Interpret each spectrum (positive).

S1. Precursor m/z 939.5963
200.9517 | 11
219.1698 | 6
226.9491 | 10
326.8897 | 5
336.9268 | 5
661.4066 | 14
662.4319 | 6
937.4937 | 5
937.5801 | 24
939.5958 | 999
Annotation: Ion formula probably C51H88O13P+. This scan alone may not settle the call. Retention time: 516 s.

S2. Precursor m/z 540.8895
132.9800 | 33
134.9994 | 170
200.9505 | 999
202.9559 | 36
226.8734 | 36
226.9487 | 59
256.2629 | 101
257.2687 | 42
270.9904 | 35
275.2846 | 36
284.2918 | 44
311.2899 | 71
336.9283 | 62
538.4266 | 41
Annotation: Likely inorganic or metal-containing ion. (p = 0.80). Retention time: 553 s.

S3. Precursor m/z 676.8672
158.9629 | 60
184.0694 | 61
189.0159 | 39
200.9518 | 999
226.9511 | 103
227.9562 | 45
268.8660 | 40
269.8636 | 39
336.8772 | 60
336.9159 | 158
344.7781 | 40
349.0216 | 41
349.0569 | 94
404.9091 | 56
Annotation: Likely inorganic or metal-containing ion. (p = 0.80). Retention time: 509 s.

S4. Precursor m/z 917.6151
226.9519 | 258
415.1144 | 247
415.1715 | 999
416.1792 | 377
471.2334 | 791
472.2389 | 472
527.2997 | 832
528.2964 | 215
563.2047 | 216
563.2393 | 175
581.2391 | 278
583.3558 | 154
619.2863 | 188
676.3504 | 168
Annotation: Ion formula probably C56H85O10+. (p = 0.55). Retention time: 517 s.
Chance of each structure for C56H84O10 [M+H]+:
  CC(C)(C)c1cc(CCC(=O)OCC(CO)(COC(=O)CCc2cc(C(C)(C)C)c(O)c(C(C)(C)C)c2)COC(=O)CCc2cc(C(C)(C)C)c(O)c(C(C)(C)C)c2)cc(C(C)(C)C)c1O 0.47
  other 0.53

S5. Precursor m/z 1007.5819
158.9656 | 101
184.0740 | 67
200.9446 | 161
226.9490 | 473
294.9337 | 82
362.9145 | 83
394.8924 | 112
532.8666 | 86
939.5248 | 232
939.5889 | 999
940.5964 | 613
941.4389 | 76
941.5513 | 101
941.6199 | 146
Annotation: Ion formula probably C52H89NaO15P+. Another ion of the same compound would help confirm this. (p = 0.61). Retention time: 517 s.

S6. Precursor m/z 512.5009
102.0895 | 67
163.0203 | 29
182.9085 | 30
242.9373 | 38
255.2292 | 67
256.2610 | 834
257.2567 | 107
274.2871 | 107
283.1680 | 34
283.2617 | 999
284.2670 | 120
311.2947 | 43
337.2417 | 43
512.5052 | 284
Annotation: The ion is C32H66NO3+. This scan alone may not settle the call. (p = 0.96). Retention time: 453 s.

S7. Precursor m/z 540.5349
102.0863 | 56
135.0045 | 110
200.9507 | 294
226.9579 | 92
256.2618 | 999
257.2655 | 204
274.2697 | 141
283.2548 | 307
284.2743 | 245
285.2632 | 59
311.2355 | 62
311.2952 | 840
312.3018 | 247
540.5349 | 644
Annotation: Ion formula probably C34H70NO3+. (p = 0.77). Retention time: 474 s.

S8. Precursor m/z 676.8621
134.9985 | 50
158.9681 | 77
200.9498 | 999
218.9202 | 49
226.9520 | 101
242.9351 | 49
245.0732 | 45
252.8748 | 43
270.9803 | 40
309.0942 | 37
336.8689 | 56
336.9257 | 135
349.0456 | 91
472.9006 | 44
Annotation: Likely inorganic or metal-containing ion. (p = 0.80). Retention time: 541 s.

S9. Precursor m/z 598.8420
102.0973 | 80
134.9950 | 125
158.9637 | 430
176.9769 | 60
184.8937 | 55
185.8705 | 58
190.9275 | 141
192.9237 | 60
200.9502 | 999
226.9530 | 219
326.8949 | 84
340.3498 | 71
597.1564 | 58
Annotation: Likely inorganic or metal-containing ion. (p = 0.80). Retention time: 537 s.

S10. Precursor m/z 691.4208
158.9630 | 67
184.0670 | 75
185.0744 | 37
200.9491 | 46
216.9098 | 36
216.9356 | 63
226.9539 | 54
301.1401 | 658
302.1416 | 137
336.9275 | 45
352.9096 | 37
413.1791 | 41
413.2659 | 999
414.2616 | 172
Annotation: Likely formula C40H60O8 ([M+Na]+, ion C40H60NaO8+). This scan alone may not settle the call. (p = 0.77). Retention time: 492 s.

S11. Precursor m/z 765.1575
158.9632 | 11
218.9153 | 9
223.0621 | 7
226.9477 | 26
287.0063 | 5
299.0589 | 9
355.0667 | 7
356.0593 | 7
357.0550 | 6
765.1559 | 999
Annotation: Likely siloxane background ion. This scan alone may not settle the call. (p = 0.93). Retention time: 572 s.

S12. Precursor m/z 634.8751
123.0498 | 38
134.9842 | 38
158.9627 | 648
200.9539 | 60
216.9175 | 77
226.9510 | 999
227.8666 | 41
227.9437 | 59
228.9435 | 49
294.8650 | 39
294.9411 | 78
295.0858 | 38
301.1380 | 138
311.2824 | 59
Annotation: Likely inorganic or metal-containing ion. (p = 0.80). Retention time: 558 s.

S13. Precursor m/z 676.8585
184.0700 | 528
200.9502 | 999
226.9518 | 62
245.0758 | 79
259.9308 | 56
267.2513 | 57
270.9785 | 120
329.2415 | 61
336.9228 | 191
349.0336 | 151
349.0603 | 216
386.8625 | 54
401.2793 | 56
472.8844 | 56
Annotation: Likely inorganic or metal-containing ion. This scan alone may not settle the call. (p = 0.78). Retention time: 485 s.

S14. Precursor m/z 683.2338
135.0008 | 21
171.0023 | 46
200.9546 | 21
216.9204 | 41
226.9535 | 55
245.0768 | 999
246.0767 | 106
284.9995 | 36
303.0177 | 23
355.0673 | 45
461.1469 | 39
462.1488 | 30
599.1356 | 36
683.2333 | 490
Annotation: Likely siloxane background ion. This scan alone may not settle the call. (p = 0.93). Retention time: 549 s.

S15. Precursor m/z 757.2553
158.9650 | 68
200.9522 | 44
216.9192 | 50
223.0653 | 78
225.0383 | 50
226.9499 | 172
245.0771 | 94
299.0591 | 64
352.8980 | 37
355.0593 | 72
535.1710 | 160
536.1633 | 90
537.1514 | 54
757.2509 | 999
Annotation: Likely siloxane background ion. This scan alone may not settle the call. (p = 0.93). Retention time: 572 s.

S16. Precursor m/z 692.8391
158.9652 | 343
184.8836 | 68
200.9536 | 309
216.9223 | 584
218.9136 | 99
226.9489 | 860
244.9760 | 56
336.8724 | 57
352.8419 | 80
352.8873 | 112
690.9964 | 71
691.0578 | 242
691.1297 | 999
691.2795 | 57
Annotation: Likely inorganic or metal-containing ion. (p = 0.80). Retention time: 545 s.

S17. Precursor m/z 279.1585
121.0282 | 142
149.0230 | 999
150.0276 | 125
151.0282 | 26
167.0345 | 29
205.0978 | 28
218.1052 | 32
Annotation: Likely formula C16H22O4 ([M+H]+, ion C16H23O4+). Class: Benzene and substituted derivatives. (p = 0.99). Retention time: 449 s.
Chance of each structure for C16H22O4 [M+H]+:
  Dibutyl phthalate, CCCCOC(=O)c1ccccc1C(=O)OCCCC 0.30
  Diisobutyl phthalate, CC(C)COC(=O)c1ccccc1C(=O)OCC(C)C 0.15
  MEHP, CCCCC(CC)COC(=O)c1ccccc1C(=O)O 0.03
  other 0.52

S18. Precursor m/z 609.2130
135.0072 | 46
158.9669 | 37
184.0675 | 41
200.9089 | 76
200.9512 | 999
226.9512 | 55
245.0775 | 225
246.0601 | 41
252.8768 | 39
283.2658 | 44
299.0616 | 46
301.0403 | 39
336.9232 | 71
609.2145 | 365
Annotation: Likely siloxane background ion. This scan alone may not settle the call. (p = 0.93). Retention time: 524 s.

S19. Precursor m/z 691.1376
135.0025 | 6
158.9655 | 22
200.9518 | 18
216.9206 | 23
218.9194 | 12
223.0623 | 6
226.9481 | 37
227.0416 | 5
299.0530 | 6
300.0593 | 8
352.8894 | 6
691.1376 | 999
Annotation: Likely inorganic or metal-containing ion. (p = 0.80). Retention time: 547 s.

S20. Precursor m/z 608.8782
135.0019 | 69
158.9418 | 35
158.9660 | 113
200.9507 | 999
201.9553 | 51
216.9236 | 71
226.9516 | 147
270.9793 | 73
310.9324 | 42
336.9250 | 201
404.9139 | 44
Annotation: Likely inorganic or metal-containing ion. (p = 0.80). Retention time: 556 s.

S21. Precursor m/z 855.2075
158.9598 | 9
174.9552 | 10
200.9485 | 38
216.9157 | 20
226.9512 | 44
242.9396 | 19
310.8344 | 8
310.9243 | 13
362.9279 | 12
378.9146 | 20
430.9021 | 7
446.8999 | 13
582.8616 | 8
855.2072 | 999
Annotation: Ion formula probably C42H40NaO18+. This scan alone may not settle the call. Retention time: 559 s.

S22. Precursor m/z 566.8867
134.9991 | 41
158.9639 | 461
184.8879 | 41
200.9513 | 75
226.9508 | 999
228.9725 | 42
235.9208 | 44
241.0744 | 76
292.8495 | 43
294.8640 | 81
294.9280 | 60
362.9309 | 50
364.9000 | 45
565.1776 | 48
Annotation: Probably not a sample metabolite as such: salt cluster ion, C8O8F12Na5+. (p = 0.53). Retention time: 525 s.

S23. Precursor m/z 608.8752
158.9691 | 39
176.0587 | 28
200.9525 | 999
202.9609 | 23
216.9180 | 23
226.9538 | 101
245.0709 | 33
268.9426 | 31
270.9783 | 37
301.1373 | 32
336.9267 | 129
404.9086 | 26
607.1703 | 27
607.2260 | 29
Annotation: Likely inorganic or metal-containing ion. (p = 0.80). Retention time: 523 s.

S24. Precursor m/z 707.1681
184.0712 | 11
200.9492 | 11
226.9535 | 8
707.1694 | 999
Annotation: Likely siloxane background ion. This scan alone may not settle the call. (p = 0.93). Retention time: 513 s.

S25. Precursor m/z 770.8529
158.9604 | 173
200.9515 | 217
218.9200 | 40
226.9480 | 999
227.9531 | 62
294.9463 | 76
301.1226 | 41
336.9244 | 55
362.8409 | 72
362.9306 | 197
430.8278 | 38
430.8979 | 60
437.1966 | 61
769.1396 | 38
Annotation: Probably not a sample metabolite as such: salt cluster ion, C11H7O18F6Na10+. This scan alone may not settle the call. (p = 0.88). Retention time: 543 s.

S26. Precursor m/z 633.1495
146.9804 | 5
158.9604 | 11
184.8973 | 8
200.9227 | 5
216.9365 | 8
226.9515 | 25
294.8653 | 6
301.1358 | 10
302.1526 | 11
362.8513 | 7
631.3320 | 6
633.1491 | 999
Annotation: Likely siloxane background ion. This scan alone may not settle the call. (p = 0.93). Retention time: 488 s.

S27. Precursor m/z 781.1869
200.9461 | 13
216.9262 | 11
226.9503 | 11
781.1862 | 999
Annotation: Likely siloxane background ion. This scan alone may not settle the call. (p = 0.93). Retention time: 536 s.

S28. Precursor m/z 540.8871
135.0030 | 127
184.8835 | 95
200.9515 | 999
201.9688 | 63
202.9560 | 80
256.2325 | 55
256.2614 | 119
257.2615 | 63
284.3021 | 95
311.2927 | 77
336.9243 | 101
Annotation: Likely inorganic or metal-containing ion. (p = 0.80). Retention time: 521 s.

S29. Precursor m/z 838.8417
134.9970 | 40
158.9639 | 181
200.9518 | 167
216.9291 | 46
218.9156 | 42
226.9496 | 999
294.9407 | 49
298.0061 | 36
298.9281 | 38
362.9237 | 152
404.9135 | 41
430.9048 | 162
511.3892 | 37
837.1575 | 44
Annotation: Probably not a sample metabolite as such: salt cluster ion, C12H8O20F6Na11+. (p = 0.89). Retention time: 555 s.

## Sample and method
Source given for the study: animalia
Instrument: maXis
Preparation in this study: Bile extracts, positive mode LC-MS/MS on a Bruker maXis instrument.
Method: positive mode LC-MS/MS, maXis
Material: bile
Project: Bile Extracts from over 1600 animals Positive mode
